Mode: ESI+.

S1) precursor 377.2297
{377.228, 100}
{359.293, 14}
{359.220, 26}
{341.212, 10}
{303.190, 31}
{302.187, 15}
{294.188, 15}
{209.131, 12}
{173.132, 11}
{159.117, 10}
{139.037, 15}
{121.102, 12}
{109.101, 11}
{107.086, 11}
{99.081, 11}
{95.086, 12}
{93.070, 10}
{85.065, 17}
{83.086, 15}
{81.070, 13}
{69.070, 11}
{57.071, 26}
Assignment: Likely formula C20H34O5 ([M+Na]+, ion C20H34NaO5+). (p = 0.74). Observed at 4.6 min.
Ranked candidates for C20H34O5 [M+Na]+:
dinoprost, CCCCCC(O)C=CC1C(O)CC(O)C1CC=CCCCC(=O)O, p=10%
PGD1, CCCCCC(O)C=CC1C(=O)CC(O)C1CCCCCCC(=O)O, p=5%
alprostadil, CCCCCC(O)C=CC1C(O)CC(=O)C1CCCCCCC(=O)O, p=3%
other, p=82%
Annotated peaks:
57.071 C4H9+
69.070 C5H9+
81.070 C6H9+
83.086 C6H11+
85.065 C5H9O+
93.070 C7H9+
95.086 C7H11+
99.081 C6H11O+
107.086 C8H11+
109.101 C8H13+
121.102 C9H13+
139.037 C5H8NaO3+
159.117 C12H15+
173.132 C13H17+
359.220 C20H32NaO4+ (loss of H2O)
377.228 precursor

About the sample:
Source: Homo sapiens
Acquired on: Q Exactive
Clinical group: rheumatoid arthritis
Treatment: anti-inflammatory diet
Extract: methanol-water (1:1)
Method: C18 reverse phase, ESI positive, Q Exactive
Time: visit T1
Material: feces
Dataset: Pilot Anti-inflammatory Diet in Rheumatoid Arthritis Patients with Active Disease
Keywords: rheumatoid arthritis, diet
